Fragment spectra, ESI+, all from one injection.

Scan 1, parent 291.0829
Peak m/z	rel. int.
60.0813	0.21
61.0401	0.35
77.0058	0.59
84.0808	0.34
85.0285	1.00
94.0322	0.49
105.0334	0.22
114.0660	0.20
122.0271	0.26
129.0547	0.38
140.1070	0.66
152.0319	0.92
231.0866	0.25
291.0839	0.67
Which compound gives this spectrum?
By mass alone: 129.0547 C6H9O3+, 114.0660 C4H8N3O+, 85.0285 C4H5O2+, 84.0808 C5H10N+, 60.0813 C3H10N+. Candidate ion formulas, none certain: C11H19N2O3S2+ (92% of fragment height). Retention time: 0.7 min.

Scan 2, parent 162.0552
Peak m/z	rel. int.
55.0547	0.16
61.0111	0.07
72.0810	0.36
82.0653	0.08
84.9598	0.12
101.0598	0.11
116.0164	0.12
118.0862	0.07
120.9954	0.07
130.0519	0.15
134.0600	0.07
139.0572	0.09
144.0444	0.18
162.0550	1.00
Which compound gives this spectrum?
Best ion formula, uncertain: C9H8NO2+. Retention time: 0.7 min.

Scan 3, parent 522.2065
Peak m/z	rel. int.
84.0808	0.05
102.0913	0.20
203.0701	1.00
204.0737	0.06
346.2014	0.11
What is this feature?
By mass alone: 102.0913 C5H12NO+, 84.0808 C5H10N+. Retention time: 3.0 min.

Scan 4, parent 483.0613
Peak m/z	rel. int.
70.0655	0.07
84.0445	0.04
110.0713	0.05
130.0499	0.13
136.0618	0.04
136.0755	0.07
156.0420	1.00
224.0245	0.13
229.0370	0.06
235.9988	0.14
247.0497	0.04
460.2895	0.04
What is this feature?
By mass alone: 130.0499 C5H8NO3+, 110.0713 C5H8N3+, 70.0655 C4H8N+. Retention time: 1.1 min.

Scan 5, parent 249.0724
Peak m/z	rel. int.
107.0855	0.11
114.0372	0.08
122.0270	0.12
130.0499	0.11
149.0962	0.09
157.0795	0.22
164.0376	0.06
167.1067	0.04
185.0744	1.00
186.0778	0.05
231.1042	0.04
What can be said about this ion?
Likely formula C9H16N2O2S2 ([M+H]+, ion C9H17N2O2S2+). Confidence 0.76. Retention time: 2.1 min.
Assigned peaks: 107.0855 = C8H11+; 114.0372 = C5H8NS+; 122.0270 = C3H8NO2S+; 157.0795 = C7H13N2S+; 185.0744 = C8H13N2OS+

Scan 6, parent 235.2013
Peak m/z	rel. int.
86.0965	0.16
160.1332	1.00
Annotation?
Candidate ion formulas, none certain: C11H27N2O3+ (84% of fragment height). Assuming C11H27N2O3+: assigned ions: 160.1332 C8H18NO2+, 86.0965 C5H12N+. Retention time: 0.3 min.

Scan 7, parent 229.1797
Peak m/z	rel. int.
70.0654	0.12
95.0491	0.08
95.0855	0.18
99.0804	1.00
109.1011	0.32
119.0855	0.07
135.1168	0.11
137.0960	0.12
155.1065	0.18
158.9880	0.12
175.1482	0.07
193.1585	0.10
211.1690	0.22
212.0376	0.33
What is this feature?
Losses from the precursor: H2O to 211.1690. By mass alone: 109.1011 C8H13+, 99.0804 C6H11O+, 95.0855 C7H11+. Retention time: 1.9 min.

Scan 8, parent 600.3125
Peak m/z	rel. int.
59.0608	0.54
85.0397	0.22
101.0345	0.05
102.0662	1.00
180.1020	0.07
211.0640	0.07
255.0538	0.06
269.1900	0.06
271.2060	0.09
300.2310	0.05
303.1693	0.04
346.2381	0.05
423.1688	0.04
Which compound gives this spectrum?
By mass alone: 102.0662 C3H8N3O+, 85.0397 C3H5N2O+, 59.0608 C2H7N2+. Candidate ion formulas, none certain: C28H46N3O11+ (92% of fragment height). Retention time: 3.0 min.

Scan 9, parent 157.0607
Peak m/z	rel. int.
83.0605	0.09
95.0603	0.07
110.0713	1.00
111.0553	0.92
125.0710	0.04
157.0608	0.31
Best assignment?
Composition C6H9N2O3+; not identified further. Retention time: 0.3 min.

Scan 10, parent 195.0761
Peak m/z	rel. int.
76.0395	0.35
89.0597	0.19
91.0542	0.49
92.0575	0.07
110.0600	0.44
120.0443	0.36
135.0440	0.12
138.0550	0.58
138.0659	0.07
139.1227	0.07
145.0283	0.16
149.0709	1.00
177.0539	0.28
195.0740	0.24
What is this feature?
[M+H]+ of C9H10N2O3; a weak lead is 2-pyridylacetylglycine, O=C(O)CNC(=O)Cc1ccccn1 or something close to it. Confidence 0.50. Retention time: 1.8 min.
Ranked candidates for C9H10N2O3 [M+H]+: 2-pyridylacetylglycine, O=C(O)CNC(=O)Cc1ccccn1 (0.41); none of these (0.59)
Assigned peaks: 76.0395 = C2H6NO2+; 91.0542 = C7H7+; 110.0600 = C6H8NO+; 120.0443 = C7H6NO+; 135.0440 = C8H7O2+; 138.0550 = C7H8NO2+; 149.0709 = C8H9N2O+

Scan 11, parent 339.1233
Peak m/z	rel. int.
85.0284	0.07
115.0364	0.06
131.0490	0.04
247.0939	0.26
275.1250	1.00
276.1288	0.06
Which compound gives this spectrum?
By mass alone: 85.0284 C4H5O2+. Retention time: 3.0 min.

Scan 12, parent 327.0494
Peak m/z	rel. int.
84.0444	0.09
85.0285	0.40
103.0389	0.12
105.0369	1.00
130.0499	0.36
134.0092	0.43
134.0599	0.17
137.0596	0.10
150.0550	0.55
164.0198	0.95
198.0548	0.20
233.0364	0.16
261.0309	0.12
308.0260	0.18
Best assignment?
Likely CC(=O)NC(CSC(S)=NCCC[S+](C)[O-])C(=O)O (C10H18N2O4S3, [M+H]+). Confidence 0.74. Retention time: 1.4 min.
Ranked candidates for C10H18N2O4S3 [M+H]+: CC(=O)NC(CSC(S)=NCCC[S+](C)[O-])C(=O)O (0.74); none of these (0.26)
Assigned peaks: 84.0444 = C4H6NO+; 85.0285 = C4H5O2+; 103.0389 = C4H7O3+; 105.0369 = C4H9OS+ (piece *CCC[S+](C)[O-]); 130.0499 = C5H8NO3+ (piece *CC(NC(C)=O)C(=O)O); 134.0092 = C4H8NS2+; 134.0599 = C8H8NO+; 137.0596 = C8H9O2+; 150.0550 = C8H8NO2+; 164.0198 = C5H10NOS2+ (piece *C(S)=NCCC[S+](C)[O-])

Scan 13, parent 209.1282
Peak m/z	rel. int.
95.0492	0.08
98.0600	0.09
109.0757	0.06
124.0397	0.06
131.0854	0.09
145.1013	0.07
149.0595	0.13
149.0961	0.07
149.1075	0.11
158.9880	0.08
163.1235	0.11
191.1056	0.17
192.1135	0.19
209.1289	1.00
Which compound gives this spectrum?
Best ion formula, uncertain: C11H17N2O2+. Confidence 0.59. Retention time: 1.8 min.
Assigned peaks: 95.0492 = C6H7O+; 98.0600 = C5H8NO+; 109.0757 = C6H9N2+; 124.0397 = C6H6NO2+; 131.0854 = C10H11+; 149.0595 = C9H9O2+; 149.0961 = C10H13O+; 149.1075 = C9H13N2+; 163.1235 = C10H15N2+; 209.1289 = C11H17N2O2+ (precursor)

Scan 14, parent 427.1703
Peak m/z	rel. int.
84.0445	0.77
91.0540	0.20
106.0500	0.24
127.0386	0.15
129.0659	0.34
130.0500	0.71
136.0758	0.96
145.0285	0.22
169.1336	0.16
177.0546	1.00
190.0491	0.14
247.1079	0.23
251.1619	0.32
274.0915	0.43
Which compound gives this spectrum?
Likely formula C19H26N2O9 ([M+H]+, ion C19H27N2O9+). Confidence 0.79. Retention time: 1.2 min.
Assigned peaks: 84.0445 = C4H6NO+; 91.0540 = C7H7+; 106.0500 = C3H8NO3+; 127.0386 = C6H7O3+; 129.0659 = C5H9N2O2+; 130.0500 = C5H8NO3+; 136.0758 = C8H10NO+; 145.0285 = C9H5O2+; 169.1336 = C9H17N2O+; 177.0546 = C10H9O3+; 190.0491 = C10H8NO3+; 247.1079 = C13H15N2O3+; 274.0915 = C11H16NO7+

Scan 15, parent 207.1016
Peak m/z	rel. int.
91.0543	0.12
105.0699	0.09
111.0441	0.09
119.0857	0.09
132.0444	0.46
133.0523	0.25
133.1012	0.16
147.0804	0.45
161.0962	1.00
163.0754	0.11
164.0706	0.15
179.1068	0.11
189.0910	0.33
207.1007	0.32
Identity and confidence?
Likely formula C12H14O3 ([M+H]+, ion C12H15O3+). Confidence 0.81. Retention time: 2.2 min.
Assigned peaks: 91.0543 = C7H7+; 105.0699 = C8H9+; 111.0441 = C6H7O2+; 119.0857 = C9H11+; 133.1012 = C10H13+; 147.0804 = C10H11O+; 161.0962 = C11H13O+; 163.0754 = C10H11O2+; 179.1068 = C11H15O2+; 189.0910 = C12H13O2+; 207.1007 = C12H15O3+ (precursor)

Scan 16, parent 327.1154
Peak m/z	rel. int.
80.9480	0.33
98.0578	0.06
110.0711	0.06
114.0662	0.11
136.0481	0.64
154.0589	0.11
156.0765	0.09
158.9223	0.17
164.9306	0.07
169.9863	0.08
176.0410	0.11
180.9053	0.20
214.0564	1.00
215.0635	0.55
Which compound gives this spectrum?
By mass alone: 156.0765 C6H10N3O2+, 110.0711 C5H8N3+. Retention time: 0.3 min.

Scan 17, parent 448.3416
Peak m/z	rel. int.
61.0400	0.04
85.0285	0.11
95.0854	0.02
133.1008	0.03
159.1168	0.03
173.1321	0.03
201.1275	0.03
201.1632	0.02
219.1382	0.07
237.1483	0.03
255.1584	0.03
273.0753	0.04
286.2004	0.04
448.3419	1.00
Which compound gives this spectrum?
Best ion formula, uncertain: C27H46NO4+. Confidence 0.83. Retention time: 3.1 min.
Assigned peaks: 85.0285 = C4H5O2+; 95.0854 = C7H11+; 133.1008 = C10H13+; 159.1168 = C12H15+; 173.1321 = C13H17+; 201.1275 = C14H17O+; 201.1632 = C15H21+; 219.1382 = C14H19O2+; 237.1483 = C14H21O3+; 255.1584 = C14H23O4+; 286.2004 = C15H28NO4+; 448.3419 = C27H46NO4+ (precursor)

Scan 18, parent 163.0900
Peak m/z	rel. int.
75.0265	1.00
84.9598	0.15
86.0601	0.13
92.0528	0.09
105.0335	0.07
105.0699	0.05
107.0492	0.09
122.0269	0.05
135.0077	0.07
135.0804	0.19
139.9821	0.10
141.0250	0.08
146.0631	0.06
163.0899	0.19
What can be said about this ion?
By mass alone: 86.0601 C4H8NO+. Candidate ion formulas, none certain: C6H15N2OS+ (35% of fragment height). Retention time: 2.1 min.

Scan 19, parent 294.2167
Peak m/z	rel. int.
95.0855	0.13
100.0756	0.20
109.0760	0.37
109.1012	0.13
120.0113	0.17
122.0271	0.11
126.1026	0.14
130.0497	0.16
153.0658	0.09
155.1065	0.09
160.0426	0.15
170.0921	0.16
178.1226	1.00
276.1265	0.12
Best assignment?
By mass alone: 170.0921 C7H12N3O2+, 153.0658 C7H9N2O2+, 126.1026 C6H12N3+, 109.1012 C8H13+, 109.0760 C6H9N2+, 100.0756 C5H10NO+, 95.0855 C7H11+. Candidate ion formulas, none certain: C16H28N3O2+ (72% of fragment height). Retention time: 2.7 min.

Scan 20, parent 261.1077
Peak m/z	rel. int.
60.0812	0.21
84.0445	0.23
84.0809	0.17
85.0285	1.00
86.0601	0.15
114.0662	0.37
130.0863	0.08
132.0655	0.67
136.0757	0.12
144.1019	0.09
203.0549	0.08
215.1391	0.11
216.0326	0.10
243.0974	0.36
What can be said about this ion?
[M+H]+ of C10H16N2O6; a weak lead is gamma-Glutamylhydroxyproline, NC(CCC(=O)N1CC(O)CC1C(=O)O)C(=O)O or something close to it. Confidence 0.50. Retention time: 0.3 min.
Assigned peaks: 60.0812 = C3H10N+; 84.0445 = C4H6NO+; 84.0809 = C5H10N+; 85.0285 = C4H5O2+; 86.0601 = C4H8NO+; 130.0863 = C6H12NO2+; 132.0655 = C5H10NO3+; 136.0757 = C8H10NO+; 144.1019 = C7H14NO2+; 203.0549 = C8H11O6+; 243.0974 = C10H15N2O5+

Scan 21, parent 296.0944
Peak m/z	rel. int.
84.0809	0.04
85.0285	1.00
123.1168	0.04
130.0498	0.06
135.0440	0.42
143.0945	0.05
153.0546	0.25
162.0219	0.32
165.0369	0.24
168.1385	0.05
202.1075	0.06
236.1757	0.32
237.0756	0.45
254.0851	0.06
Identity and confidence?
By mass alone: 153.0546 C8H9O3+, 130.0498 C5H8NO3+, 85.0285 C4H5O2+. Retention time: 2.9 min.

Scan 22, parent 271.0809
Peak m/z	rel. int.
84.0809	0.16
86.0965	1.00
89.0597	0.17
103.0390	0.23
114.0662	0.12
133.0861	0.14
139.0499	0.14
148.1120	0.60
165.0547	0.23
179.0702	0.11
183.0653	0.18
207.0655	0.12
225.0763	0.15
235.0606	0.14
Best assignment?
Losses from the precursor: 2 H2O to 235.0606, CH2O2 to 225.0763, CH2O2 + H2O to 207.0655. By mass alone: 139.0499 C6H7N2O2+, 133.0861 C6H13O3+, 114.0662 C4H8N3O+, 103.0390 C4H7O3+, 89.0597 C4H9O2+, 84.0809 C5H10N+. Retention time: 0.7 min.

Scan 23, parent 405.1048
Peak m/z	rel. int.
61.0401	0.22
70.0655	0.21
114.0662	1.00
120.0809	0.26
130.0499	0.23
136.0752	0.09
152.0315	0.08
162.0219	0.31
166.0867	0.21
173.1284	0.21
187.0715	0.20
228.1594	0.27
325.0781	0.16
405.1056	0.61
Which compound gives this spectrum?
Best ion formula, uncertain: C17H22KN2O7+. This ion alone may not settle the call. Confidence 0.89. Retention time: 0.5 min.
Assigned peaks: 70.0655 = C4H8N+; 120.0809 = C8H10N+; 130.0499 = C5H8NO3+; 136.0752 = C8H10NO+; 166.0867 = C9H12NO2+; 173.1284 = C8H17N2O2+; 187.0715 = C7H11N2O4+; 325.0781 = C12H18KN2O6+; 405.1056 = C17H22KN2O7+ (precursor)

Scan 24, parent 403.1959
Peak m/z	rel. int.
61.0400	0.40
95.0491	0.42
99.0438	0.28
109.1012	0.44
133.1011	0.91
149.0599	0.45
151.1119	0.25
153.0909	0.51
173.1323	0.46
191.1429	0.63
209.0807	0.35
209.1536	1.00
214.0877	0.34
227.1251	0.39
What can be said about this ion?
Likely formula C19H30O9 ([M+H]+, ion C19H31O9+). Confidence 0.85. Retention time: 1.9 min.
Assigned peaks: 95.0491 = C6H7O+; 99.0438 = C5H7O2+; 109.1012 = C8H13+; 133.1011 = C10H13+; 149.0599 = C9H9O2+; 151.1119 = C10H15O+; 153.0909 = C9H13O2+; 173.1323 = C13H17+; 191.1429 = C13H19O+; 209.0807 = C11H13O4+; 209.1536 = C13H21O2+

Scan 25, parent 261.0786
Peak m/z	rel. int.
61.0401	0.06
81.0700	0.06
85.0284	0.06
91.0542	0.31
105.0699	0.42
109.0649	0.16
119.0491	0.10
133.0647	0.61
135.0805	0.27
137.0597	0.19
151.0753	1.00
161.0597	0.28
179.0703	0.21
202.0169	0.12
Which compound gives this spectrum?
By mass alone: 135.0805 C9H11O+, 109.0649 C7H9O+, 105.0699 C8H9+, 91.0542 C7H7+, 85.0284 C4H5O2+, 81.0700 C6H9+. Candidate ion formulas, none certain: C11H17O5S+ (82% of fragment height); C13H14N2O2P+ (94% of fragment height). Retention time: 1.7 min.

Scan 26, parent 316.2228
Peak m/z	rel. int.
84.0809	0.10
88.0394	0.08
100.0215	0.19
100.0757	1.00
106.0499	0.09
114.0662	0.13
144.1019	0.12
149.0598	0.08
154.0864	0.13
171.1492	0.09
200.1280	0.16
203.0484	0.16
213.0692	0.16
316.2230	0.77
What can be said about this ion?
Best ion formula, uncertain: C15H30N3O4+. Confidence 0.60. Retention time: 0.5 min.
Assigned peaks: 84.0809 = C5H10N+; 88.0394 = C3H6NO2+; 100.0757 = C5H10NO+; 106.0499 = C3H8NO3+; 114.0662 = C4H8N3O+; 144.1019 = C7H14NO2+; 149.0598 = C9H9O2+; 154.0864 = C8H12NO2+; 171.1492 = C9H19N2O+; 200.1280 = C10H18NO3+; 316.2230 = C15H30N3O4+ (precursor)

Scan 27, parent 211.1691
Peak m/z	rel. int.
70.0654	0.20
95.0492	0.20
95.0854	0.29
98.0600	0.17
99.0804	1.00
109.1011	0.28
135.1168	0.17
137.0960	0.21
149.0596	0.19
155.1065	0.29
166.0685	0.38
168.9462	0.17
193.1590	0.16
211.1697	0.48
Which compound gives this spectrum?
Losses from the precursor: H2O to 193.1590, C4H8 to 155.1065. By mass alone: 137.0960 C9H13O+, 135.1168 C10H15+, 109.1011 C8H13+, 99.0804 C6H11O+, 95.0854 C7H11+, 95.0492 C6H7O+. Retention time: 1.9 min.

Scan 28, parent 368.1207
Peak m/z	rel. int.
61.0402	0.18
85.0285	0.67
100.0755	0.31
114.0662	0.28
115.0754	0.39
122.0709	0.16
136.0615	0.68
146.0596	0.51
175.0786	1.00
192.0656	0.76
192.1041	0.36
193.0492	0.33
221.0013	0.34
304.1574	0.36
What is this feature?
By mass alone: 122.0709 C6H8N3+, 115.0754 C6H11O2+, 85.0285 C4H5O2+. Retention time: 1.2 min.

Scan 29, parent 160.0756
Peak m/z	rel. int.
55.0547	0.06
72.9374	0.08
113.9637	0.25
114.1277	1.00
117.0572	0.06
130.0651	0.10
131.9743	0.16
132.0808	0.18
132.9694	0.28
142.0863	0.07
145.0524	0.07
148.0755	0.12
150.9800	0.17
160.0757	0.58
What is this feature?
Best ion formula, uncertain: C10H10NO+. Much of the strong signal is not assigned to this ion. Retention time: 1.9 min.

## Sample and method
Organism: Homo sapiens
Mass spectrometer: Q Exactive
Material: urine
Method: C18 RP-UHPLC, positive mode, Q Exactive
Study: IIN - Seed Urine Data
